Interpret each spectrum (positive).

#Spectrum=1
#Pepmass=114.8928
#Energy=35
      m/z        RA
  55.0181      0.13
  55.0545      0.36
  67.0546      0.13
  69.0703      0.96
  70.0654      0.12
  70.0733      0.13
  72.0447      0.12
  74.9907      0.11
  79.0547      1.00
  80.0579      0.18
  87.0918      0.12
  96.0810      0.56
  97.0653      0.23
No annotation. The spectrum may be mixed. Observed at 9.6 min.

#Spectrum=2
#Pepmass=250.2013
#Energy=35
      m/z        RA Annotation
  57.0338      1.00 C3H5O+ (C9H23NO3 lost)
  59.0496      0.47 C3H7O+ (C9H21NO3 lost)
  74.0080      0.07
  79.0613      0.07
  87.0871      0.07
  92.1160      0.08
  94.9299      0.14
  98.1255      0.08
 112.8962      0.15
 157.1228      0.15 C9H17O2+ (C3H11NO2 lost)
 176.8763      0.39
 182.9314      0.08
Likely formula C12H24O4 ([M+NH4]+, ion C12H28NO4+). A better scan would help confirm this. Observed at 9.6 min.

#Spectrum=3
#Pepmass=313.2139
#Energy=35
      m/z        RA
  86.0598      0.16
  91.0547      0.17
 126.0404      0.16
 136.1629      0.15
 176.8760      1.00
The ion is C16H34KO3+. Another ion of the same compound would help confirm this. Some main peaks are unassigned, so the spectrum may be mixed. Observed at 9.6 min.

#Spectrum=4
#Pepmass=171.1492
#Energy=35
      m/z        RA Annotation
  55.0544      0.29 C4H7+ (C5H12N2O lost)
  72.0448      1.00 C3H6NO+ (C6H13N lost)
  73.9874      0.13
  82.9475      0.14
  83.0859      0.24 C6H11+ (C3H8N2O lost)
  85.0343      0.13
  89.0713      0.45 C3H9N2O+ (C6H10 lost)
  90.8996      0.13
  94.9298      0.18
  96.9220      0.15
  96.9277      0.15
 112.8961      0.25
 171.1496      0.33 C9H19N2O+ precursor
Likely formula C9H18N2O ([M+H]+, ion C9H19N2O+). A better scan would help confirm this. Observed at 9.7 min.
Ranked candidates for C9H18N2O [M+H]+: 3-Cyclohexyl-1,1-dimethylurea, CN(C)C(=O)NC1CCCCC1 0.35; something else 0.65

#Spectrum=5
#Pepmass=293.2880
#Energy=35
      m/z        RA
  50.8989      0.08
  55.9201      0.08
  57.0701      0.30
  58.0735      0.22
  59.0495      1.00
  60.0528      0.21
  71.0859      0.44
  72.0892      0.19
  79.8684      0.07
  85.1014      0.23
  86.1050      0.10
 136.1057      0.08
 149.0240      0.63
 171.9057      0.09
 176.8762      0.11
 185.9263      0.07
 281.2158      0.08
Likely formula C16H34O3 ([M+NH4]+, ion C16H38NO3+). What was isolated is the M+1 isotope of that ion. Observed at 9.7 min.

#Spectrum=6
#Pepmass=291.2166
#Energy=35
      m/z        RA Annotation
  57.0337      0.85  C3H5O+
  57.0702      0.99   C4H9+
  59.0494      0.87  C3H7O+
 114.8937      1.00
Likely formula C15H30O5 ([M+H]+, ion C15H31O5+). A better scan would help confirm this. Observed at 9.7 min.
Ranked candidates: C=CCOCC(C)OCC(C)OCC(C)OCC(C)O as [M+H]+ 0.28; 2-[2-[2-(2-prop-2-enoxypropoxy)propoxy]propoxy]propan-1-ol, C=CCOC(C)COC(C)COC(C)COC(C)CO as [M+H]+ 0.09; PPG (5), CC(O)COC(C)COC(C)COC(C)COC(C)CO as [M+H-H2O]+ 0.06; something else 0.57

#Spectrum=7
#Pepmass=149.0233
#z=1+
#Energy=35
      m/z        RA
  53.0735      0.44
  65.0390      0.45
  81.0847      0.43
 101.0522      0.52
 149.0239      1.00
Tentative composition C8H5O3+. May be an in-source fragment. Observed at 9.7 min.

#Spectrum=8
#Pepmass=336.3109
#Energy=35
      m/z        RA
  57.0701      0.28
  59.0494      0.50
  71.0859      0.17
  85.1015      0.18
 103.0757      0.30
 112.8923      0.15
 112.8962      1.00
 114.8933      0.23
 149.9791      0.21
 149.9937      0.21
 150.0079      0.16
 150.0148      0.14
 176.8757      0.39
Tentative composition C18H42NO4+. A better scan would help confirm this. Some main peaks are unassigned, so the spectrum may be mixed. Observed at 9.7 min.

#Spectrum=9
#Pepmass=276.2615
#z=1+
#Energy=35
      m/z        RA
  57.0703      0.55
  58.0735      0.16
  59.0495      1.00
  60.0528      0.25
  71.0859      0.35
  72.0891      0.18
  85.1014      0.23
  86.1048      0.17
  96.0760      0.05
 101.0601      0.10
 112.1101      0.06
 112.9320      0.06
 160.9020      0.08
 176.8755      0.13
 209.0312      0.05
Likely formula C16H34O3 ([M+H]+, ion C16H35O3+). What was isolated is the M+1 isotope of that ion. Observed at 9.7 min.

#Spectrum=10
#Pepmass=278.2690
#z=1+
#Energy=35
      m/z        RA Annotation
  57.0702      0.33   C4H9+
  59.0495      1.00  C3H7O+
  71.0860      0.32  C5H11+
  85.1017      0.23 C6H13+ (C9H23NO3 lost)
 103.0759      0.68 C5H11O2+ (C10H25NO lost)
 121.0865      0.14 C5H13O3+ (C10H23N lost)
 149.0238      0.07
 178.8741      0.02
 201.0463      0.02
 219.0579      0.04
[M+NH4]+ of C15H32O3; a weak lead is 1-[2-(2-methoxyethoxy)ethoxy]decane, CCCCCCCCCCOCCOCCOC or something close to it. Likely class: Organooxygen compounds. Observed at 9.7 min.
Ranked candidates for C15H32O3 [M+NH4]+: 1-[2-(2-methoxyethoxy)ethoxy]decane, CCCCCCCCCCOCCOCCOC 0.52; 2-(1-decoxypropan-2-yloxy)ethanol, CCCCCCCCCCOCC(C)OCCO 0.04; something else 0.44

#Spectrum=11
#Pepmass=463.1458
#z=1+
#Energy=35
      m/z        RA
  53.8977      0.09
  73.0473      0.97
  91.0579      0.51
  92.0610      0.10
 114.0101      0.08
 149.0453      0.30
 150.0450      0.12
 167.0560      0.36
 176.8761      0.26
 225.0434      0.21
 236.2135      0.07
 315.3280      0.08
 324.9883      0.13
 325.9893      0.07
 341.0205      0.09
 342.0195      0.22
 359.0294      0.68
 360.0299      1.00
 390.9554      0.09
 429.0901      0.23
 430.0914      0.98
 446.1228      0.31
Reads as siloxane background ion. Observed at 9.7 min.

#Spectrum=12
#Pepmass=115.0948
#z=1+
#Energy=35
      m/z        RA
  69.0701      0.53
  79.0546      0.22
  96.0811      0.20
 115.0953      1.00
[M+H]+ of C6H11NO; best candidate, uncertain: Caprolactam, OC1=NCCCCC1. What was isolated is the M+1 isotope of that ion. The spectrum may be mixed. Observed at 9.7 min.

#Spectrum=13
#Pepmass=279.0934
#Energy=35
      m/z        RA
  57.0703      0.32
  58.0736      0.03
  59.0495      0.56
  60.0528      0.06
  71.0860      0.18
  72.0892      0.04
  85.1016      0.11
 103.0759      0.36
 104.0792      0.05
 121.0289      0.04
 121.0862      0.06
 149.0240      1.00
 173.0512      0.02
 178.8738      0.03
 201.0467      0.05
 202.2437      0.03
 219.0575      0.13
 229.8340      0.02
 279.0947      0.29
Tentative composition C18H16OP+. Some main peaks are unassigned, so the spectrum may be mixed. The spectrum may be mixed. Observed at 9.7 min.

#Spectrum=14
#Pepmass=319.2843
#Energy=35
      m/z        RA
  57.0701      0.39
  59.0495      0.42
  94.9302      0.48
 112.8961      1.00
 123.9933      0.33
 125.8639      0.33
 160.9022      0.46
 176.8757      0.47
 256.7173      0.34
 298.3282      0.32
Tentative composition C18H39O4+. Another ion of the same compound would help confirm this. Some main peaks are unassigned, so the spectrum may be mixed. Observed at 9.7 min.

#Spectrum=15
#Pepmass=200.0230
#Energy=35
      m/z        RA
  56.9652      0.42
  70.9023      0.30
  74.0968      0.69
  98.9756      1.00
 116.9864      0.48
Reads as inorganic or metal-containing ion. Observed at 9.7 min.

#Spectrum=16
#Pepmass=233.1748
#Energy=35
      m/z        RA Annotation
  57.0339      1.00 C3H5O+ (C9H20O3 lost)
  59.0496      0.44 C3H7O+ (C9H18O3 lost)
 130.9108      0.07
 194.2013      0.06
Tentative composition C12H25O4+. Observed at 9.7 min.

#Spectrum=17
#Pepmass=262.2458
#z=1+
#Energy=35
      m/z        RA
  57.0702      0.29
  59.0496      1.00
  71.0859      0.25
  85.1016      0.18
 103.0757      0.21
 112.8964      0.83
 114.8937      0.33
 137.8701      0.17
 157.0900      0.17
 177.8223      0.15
Likely formula C15H32O3 ([M+H]+, ion C15H33O3+). Likely class: Organooxygen compounds. What was isolated is the M+1 isotope of that ion. Observed at 9.7 min.

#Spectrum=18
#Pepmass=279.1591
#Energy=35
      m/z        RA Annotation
  51.9226      0.03
  57.0703      0.26   C4H9+
  59.0495      0.44  C3H7O+
  60.0527      0.03
  71.0859      0.11  C5H11+
  72.0892      0.03
  85.1015      0.09 C6H13+ (C10H10O4 lost)
  86.1047      0.02
 103.0759      0.26 C5H11O2+ (C11H12O2 lost)
 104.0791      0.03
 121.0291      0.05 C7H5O2+ (C9H18O2 lost)
 121.0863      0.04
 149.0239      1.00 C8H5O3+ (C8H18O lost)
 201.0469      0.08
 219.0579      0.14
 224.9462      0.02
Likely formula C16H22O4 ([M+H]+, ion C16H23O4+). Likely class: Benzene and substituted derivatives. The spectrum may be mixed. Observed at 9.7 min.
Ranked candidates for C16H22O4 [M+H]+: Dibutyl phthalate, CCCCOC(=O)c1ccccc1C(=O)OCCCC 0.30; Octyl hydrogen phthalate, CCCCCCCCOC(=O)c1ccccc1C(=O)O 0.07; Diisobutyl phthalate, CC(C)COC(=O)c1ccccc1C(=O)OCC(C)C 0.07; something else 0.56

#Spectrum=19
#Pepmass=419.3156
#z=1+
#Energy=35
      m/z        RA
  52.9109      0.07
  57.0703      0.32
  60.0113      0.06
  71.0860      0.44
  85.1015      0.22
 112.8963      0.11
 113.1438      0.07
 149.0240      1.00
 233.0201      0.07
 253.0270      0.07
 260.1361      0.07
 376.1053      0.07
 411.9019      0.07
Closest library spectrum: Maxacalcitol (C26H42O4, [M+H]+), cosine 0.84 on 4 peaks; too weak to name it. Ranked ion formulas (unconfirmed): C26H43O4+, score 0.80. If C26H43O4+: main product ions: 149.0240 C8H5O3+, 85.1015 C6H13+, 71.0860 C5H11+, 57.0703 C4H9+. Observed at 9.7 min.

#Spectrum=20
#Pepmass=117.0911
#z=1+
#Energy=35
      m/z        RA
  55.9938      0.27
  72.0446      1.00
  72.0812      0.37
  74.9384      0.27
Tentative composition C6H13O2+. Some main peaks are unassigned, so the spectrum may be mixed. Observed at 9.7 min.

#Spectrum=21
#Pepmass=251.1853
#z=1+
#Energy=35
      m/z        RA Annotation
  57.0338      0.19 C3H5O+ (C9H22O4 lost)
  58.0826      0.06
  59.0495      1.00 C3H7O+ (C9H20O4 lost)
  62.9130      0.05
  63.9847      0.05
  76.0406      0.05
 117.0917      0.07 C6H13O2+ (C6H14O3 lost)
 143.8473      0.07
 149.0807      0.06 C6H13O4+ (C6H14O lost)
 176.8760      0.21
[M+H]+ of C12H26O5; best candidate, uncertain: Tetrapropylene glycol, CC(O)COC(C)COC(C)COC(C)CO. Likely class: Organooxygen compounds. Observed at 9.7 min.
Ranked candidates for C12H26O5 [M+H]+: Tetrapropylene glycol, CC(O)COC(C)COC(C)COC(C)CO 0.52; CC(O)COC(C)COCC(C)OCC(C)O 0.06; 1-[2-[2-(2-hydroxypropoxy)propoxy]propoxy]propan-2-ol, CC(O)COCC(C)OCC(C)OCC(C)O 0.05; CC(O)COCC(C)OC(C)COCC(C)O 0.05; 3-[3-[3-(3-hydroxypropoxy)propoxy]propoxy]propan-1-ol, OCCCOCCCOCCCOCCCO 0.05; something else 0.27

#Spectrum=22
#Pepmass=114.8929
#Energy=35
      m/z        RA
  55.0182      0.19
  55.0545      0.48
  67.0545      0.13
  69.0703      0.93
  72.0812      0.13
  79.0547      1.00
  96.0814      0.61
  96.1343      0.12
Unknown. The spectrum may be mixed. Observed at 9.7 min.

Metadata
Species: Vibrio cholerae
Instrument: Thermo Fusion Orbitrap
Study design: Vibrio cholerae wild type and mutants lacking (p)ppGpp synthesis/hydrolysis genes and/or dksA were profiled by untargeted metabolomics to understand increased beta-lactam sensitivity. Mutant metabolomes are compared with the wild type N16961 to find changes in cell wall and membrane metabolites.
Sample: method: hilic pos; strain: N16961 background; material: bacterial cells; sample source: Bacterial origin; factor: mutanat
Data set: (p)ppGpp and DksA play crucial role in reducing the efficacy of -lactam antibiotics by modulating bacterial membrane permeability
